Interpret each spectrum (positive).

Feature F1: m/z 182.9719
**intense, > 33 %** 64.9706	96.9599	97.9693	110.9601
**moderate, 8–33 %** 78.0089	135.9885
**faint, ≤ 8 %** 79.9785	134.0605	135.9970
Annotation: Likely inorganic or metal-containing ion. Confidence 0.65. Retention time: 57 s.

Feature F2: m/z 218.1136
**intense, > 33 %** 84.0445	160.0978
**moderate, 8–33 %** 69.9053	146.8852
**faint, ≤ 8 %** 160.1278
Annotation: Ion formula probably C8H16N3O4+. Retention time: 79 s.

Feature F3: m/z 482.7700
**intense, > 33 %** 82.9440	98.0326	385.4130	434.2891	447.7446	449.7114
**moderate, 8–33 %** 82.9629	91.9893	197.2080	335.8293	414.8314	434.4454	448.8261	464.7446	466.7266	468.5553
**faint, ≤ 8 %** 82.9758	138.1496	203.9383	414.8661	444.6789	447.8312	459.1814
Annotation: Likely inorganic or metal-containing ion. Confidence 0.65. Retention time: 35 s.

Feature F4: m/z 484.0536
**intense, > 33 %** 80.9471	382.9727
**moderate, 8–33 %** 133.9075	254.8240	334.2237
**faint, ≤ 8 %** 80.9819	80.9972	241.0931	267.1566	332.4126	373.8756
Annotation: Likely inorganic or metal-containing ion. Confidence 0.65. Retention time: 62 s.

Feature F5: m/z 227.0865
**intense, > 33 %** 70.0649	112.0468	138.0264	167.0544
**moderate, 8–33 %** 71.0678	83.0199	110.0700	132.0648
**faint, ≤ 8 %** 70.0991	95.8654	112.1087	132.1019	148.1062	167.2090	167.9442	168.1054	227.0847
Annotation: Likely siloxane background ion. Confidence 0.95. Retention time: 78 s.

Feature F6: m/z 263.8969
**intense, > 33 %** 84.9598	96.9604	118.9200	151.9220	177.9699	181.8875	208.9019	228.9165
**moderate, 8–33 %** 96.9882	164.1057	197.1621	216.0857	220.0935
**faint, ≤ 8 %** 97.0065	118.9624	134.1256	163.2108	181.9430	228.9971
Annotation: Likely inorganic or metal-containing ion. Confidence 0.65. Retention time: 32 s.

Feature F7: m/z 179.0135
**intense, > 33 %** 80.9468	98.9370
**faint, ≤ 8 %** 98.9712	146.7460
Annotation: Ion formula probably C6H9Cl2N2+. Much of the strong signal is not assigned to this ion. Retention time: 84 s.

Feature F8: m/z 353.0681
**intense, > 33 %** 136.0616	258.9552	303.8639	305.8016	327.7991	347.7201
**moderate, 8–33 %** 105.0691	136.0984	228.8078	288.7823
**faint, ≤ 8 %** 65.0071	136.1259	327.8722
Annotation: Likely inorganic or metal-containing ion. Confidence 0.65. Retention time: 35 s.

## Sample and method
Organism or sample type: Homo sapiens
Mass spectrometer: 6540 Q-TOF LC/MS
Treatment: IL-12/IL-18 plus anti-CD3/CD28
Time: 16 h
Material: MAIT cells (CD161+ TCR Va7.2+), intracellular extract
Data set: Metabolomics Workbench ST001653 - GNPS Mucosal-Associated-Invariant-T (MAIT) cells stimulated with IL-12/IL-12, anti-CD3/CD28 or both for 16 hours
